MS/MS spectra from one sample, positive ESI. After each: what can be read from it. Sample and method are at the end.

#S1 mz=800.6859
184.073  100 = C5H15NO4P+; 800.679  11
Annotation: Tentatively the lipid PE O-42:0 (C47H96NO7P, [M+H-H2O]+). Retention time: 3733 s.

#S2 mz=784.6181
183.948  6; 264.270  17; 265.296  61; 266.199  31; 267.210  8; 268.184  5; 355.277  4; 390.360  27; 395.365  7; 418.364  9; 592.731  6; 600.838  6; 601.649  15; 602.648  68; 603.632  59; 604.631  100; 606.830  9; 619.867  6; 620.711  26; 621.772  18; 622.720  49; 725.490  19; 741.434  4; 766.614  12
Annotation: Ion formula C45H87NO7P+; adduct and structure open. This scan alone may not settle the call. Retention time: 3734 s.

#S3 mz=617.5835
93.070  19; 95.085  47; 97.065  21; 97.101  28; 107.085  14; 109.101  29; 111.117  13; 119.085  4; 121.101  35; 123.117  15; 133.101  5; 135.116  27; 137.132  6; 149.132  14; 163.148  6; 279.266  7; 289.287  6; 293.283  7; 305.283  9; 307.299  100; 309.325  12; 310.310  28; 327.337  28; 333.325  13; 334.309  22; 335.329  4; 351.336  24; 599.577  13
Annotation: Formula candidates: C41H77O3+ (72% of fragment height). By mass alone: 163.148 C12H19+, 149.132 C11H17+, 137.132 C10H17+, 135.116 C10H15+, 133.101 C10H13+, 123.117 C9H15+, 121.101 C9H13+, 111.117 C8H15+, 109.101 C8H13+, 107.085 C8H11+, 97.101 C7H13+, 97.065 C6H9O+, 95.085 C7H11+, 93.070 C7H9+. Retention time: 3739 s.

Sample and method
Source: Mus musculus
Acquired on: LTQ Orbitrap Velos
Study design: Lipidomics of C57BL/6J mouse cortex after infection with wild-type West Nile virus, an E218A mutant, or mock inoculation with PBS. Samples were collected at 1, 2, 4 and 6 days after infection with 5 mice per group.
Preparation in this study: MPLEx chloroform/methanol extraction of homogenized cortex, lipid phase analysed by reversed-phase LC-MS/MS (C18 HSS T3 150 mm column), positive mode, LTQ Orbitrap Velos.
Strain: C57BL/6J
Treatment: wild-type West Nile virus
Method: LC-MS/MS lipidomics, positive mode, C18 150 mm
Material: brain cortex
Extract: MPLEx chloroform/methanol, lipid phase
Time: 1 days
Project: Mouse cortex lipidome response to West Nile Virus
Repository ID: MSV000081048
